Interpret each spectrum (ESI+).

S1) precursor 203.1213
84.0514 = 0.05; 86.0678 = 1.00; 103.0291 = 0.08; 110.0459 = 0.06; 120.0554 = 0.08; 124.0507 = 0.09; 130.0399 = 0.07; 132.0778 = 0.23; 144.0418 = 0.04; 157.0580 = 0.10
No confident match or formula. RT 41 s.

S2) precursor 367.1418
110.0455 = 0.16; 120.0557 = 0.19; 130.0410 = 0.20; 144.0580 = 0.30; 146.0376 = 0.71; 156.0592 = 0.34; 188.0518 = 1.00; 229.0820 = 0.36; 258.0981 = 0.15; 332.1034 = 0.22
Neutral losses: H2O + NH3 to 332.1034. RT 54 s.

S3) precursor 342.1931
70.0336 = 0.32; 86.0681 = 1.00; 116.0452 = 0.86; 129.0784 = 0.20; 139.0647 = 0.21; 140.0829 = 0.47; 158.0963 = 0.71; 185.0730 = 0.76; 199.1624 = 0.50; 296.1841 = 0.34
Low-mass fragments fit 158.0963 C11H12N+. RT 153 s.

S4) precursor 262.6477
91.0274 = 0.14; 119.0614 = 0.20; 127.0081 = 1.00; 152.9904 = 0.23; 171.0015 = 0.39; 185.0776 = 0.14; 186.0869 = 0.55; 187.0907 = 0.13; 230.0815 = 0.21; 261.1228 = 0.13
Not annotated. RT 216 s.

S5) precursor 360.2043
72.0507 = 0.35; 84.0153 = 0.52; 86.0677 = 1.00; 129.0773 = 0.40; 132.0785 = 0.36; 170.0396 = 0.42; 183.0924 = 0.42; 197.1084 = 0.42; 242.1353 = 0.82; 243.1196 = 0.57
Unassigned. RT 151 s.

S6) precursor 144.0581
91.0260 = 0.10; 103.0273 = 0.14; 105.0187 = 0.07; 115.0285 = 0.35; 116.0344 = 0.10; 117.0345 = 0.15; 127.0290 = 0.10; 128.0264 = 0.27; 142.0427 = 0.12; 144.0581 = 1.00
Unknown. RT 97 s.

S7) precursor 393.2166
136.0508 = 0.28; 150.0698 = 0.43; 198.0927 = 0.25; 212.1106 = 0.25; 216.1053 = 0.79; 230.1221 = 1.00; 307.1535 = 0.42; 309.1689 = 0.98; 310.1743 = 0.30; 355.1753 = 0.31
No confident match or formula. RT 84 s.

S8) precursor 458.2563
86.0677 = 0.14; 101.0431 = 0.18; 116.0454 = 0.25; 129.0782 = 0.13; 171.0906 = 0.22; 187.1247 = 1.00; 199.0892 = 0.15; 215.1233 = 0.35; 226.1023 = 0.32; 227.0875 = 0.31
No confident match or formula. RT 125 s.

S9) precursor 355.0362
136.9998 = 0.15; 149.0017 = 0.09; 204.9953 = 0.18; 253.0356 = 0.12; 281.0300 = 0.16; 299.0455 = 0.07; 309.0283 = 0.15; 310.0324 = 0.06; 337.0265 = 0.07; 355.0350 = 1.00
No annotation. RT 214 s.

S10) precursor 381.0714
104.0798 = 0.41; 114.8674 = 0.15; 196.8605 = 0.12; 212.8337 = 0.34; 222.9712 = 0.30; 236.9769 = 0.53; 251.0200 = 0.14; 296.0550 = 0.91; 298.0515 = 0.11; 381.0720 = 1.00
Likely inorganic or metal-containing ion. A better scan would help confirm this. RT 16 s.

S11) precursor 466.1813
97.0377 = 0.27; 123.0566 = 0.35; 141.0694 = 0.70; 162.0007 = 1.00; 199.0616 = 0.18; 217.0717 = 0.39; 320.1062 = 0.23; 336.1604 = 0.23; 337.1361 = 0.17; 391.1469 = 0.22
Neutral losses: C2H5NO2 to 391.1469, C5H7NO3 to 337.1361. Low-mass fragments fit 141.0694 C11H9+. RT 123 s.

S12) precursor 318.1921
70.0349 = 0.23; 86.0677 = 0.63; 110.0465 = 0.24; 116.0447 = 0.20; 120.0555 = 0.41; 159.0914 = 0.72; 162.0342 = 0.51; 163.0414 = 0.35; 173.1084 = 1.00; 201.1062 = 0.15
Low-mass fragments fit 159.0914 C10H11N2+, 120.0555 C6H6N3+. RT 143 s.

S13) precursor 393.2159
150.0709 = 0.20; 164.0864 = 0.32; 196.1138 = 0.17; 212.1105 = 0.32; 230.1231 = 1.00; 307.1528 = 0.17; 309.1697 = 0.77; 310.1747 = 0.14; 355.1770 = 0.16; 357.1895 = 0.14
Not annotated. RT 61 s.

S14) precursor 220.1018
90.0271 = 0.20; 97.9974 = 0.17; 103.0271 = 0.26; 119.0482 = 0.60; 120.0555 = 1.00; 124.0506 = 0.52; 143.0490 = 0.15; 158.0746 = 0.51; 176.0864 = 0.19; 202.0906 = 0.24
Neutral losses: H2O to 202.0906. RT 44 s.

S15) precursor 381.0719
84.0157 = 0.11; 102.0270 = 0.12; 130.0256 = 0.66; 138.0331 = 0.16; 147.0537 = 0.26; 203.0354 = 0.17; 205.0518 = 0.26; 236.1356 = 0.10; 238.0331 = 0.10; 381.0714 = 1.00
Likely inorganic or metal-containing ion. A better scan would help confirm this. RT 18 s.

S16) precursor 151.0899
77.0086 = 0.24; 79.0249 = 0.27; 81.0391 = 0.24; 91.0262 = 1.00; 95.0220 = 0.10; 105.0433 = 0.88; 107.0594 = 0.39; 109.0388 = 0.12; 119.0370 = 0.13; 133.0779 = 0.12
Neutral losses: H2O to 133.0779. RT 202 s.

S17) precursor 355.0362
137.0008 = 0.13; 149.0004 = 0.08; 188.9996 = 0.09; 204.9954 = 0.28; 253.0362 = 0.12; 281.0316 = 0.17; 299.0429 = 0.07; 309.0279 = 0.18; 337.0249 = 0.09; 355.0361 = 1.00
Neutral losses: H2O to 337.0249. RT 213 s.

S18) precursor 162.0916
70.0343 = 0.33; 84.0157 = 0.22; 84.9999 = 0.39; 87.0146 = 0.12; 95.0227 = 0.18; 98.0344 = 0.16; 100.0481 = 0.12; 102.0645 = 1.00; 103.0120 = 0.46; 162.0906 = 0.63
Not annotated. RT 21 s.

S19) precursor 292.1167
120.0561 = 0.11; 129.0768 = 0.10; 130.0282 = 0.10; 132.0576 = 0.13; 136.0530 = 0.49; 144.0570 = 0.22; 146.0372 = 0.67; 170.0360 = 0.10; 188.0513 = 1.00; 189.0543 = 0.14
No confident match or formula. RT 96 s.

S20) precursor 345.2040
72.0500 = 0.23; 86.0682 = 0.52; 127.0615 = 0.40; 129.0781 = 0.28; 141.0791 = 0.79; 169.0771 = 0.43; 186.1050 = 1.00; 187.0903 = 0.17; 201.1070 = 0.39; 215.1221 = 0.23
No annotation. RT 141 s.

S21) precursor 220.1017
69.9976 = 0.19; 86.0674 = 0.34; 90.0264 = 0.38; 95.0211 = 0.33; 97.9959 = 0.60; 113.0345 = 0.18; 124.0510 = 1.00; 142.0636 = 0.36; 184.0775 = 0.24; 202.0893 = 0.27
Unassigned. RT 38 s.

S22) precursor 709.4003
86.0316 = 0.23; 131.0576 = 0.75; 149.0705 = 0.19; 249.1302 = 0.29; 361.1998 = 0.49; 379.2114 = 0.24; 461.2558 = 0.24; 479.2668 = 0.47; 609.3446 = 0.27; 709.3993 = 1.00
No annotation. RT 143 s.

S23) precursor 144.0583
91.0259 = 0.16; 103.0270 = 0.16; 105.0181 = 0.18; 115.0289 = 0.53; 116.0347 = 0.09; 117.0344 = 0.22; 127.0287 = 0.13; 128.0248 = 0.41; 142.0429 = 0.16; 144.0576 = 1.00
Unknown. RT 100 s.

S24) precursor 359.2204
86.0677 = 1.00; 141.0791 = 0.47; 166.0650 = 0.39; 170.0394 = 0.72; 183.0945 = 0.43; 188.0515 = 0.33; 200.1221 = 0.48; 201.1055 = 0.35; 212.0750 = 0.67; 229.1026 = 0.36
Unassigned. RT 164 s.

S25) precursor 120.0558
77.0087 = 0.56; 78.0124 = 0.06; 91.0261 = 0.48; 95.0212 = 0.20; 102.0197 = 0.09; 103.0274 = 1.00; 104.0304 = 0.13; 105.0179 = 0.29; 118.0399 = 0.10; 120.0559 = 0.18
Low-mass fragments fit 118.0399 C6H4N3+. RT 31 s.

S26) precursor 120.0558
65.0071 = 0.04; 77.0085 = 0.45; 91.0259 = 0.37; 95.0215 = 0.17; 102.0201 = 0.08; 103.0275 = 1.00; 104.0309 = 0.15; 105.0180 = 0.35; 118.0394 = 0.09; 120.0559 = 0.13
Low-mass fragments fit 118.0394 C6H4N3+. RT 34 s.

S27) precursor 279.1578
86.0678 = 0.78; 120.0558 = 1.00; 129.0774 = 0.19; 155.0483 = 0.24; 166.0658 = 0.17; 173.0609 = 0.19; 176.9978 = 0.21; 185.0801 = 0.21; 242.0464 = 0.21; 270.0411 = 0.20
Unassigned. RT 168 s.

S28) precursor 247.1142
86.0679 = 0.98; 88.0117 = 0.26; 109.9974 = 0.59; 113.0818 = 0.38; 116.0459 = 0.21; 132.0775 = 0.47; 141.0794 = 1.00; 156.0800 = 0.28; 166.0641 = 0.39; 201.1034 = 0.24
Low-mass fragments fit 113.0818 C4H9N4+. RT 45 s.

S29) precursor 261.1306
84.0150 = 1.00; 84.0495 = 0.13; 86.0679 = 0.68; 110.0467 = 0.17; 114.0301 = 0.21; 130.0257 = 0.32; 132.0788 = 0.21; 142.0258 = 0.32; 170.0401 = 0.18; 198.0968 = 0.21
No confident match or formula. RT 64 s.

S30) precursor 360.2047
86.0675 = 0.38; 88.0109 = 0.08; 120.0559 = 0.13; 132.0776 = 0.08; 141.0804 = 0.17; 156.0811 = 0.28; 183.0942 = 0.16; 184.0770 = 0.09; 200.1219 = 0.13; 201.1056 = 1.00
Low-mass fragments fit 156.0811 C11H10N+. RT 167 s.

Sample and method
Organism: Suillus umbonatus
Acquired on: impact HD
Sample: material: mushroom fruiting body tissue; setting: wild collected, mushroom festival, rural; extract: methanol
Study: Mount Pisgah Mushrooms 2019 Samples
MassIVE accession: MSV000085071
